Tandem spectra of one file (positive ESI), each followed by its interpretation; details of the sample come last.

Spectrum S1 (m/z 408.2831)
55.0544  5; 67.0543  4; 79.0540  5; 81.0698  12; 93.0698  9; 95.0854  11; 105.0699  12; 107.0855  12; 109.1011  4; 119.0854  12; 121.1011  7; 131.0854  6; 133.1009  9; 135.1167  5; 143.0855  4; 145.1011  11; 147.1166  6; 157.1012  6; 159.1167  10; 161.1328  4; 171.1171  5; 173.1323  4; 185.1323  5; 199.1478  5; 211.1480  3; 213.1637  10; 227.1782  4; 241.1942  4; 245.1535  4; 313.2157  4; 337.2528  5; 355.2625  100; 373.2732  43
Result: Ion formula probably C24H39O5+. The selected precursor is its M+1 isotope peak. Retention 5.6 min.

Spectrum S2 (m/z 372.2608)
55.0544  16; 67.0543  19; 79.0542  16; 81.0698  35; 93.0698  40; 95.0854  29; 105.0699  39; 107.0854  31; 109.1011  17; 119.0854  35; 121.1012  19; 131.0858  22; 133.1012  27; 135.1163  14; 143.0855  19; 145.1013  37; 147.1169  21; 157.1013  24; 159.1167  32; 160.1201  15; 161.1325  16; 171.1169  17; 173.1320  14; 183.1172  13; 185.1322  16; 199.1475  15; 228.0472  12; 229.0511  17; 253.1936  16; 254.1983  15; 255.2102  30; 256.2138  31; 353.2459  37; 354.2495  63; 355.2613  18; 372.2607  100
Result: Likely formula C24H38O5 ([M+H-2H2O]+, ion C24H35O3+). Likely class: Steroids and steroid derivatives. The selected precursor is its M+1 isotope peak. Retention 5.6 min.

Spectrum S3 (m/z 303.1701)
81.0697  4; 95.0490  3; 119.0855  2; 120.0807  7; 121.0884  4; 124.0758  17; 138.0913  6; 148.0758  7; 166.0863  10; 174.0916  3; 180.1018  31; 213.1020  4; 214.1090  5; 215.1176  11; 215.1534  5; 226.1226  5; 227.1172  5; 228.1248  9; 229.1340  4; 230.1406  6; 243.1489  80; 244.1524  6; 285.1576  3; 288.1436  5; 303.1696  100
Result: Tentatively CCC1=C(C)C(=O)NC1=Cc1[nH]c(C)c(CCC(=O)O)c1C or a related isomer (C17H22N2O3, [M+H]+). Retention 5.6 min.
Annotated peaks: 81.0697: C6H9+; 120.0807: C8H10N+; 124.0758: C7H10NO+; 138.0913: C8H12NO+; 148.0758: C9H10NO+; 166.0863: C9H12NO2+; 180.1018: C10H14NO2+; 213.1020: C13H13N2O+; 215.1176: C13H15N2O+; 215.1534: C14H19N2+; 226.1226: C15H16NO+; 227.1172: C14H15N2O+; 228.1248: C14H16N2O+•; 229.1340: C14H17N2O+; 243.1489: C15H19N2O+; 303.1696: C17H23N2O3+ precursor
Candidates for C17H22N2O3 [M+H]+, with the chance of each: CCC1=C(C)C(=O)NC1=Cc1[nH]c(C)c(CCC(=O)O)c1C (36%); CCC1=C(CC)C(=Cc2[nH]cc(CCC(=O)O)c2C)NC1=O (3%); none of these (61%)

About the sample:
Source: Mus musculus
Mass spectrometer: Q Exactive
Material: feces
Extract: 70% methanol
Genotype: Baat knockout
Title: BAAT knockout mouse metabolome
Tags: Mouse, bile acid, BAAT
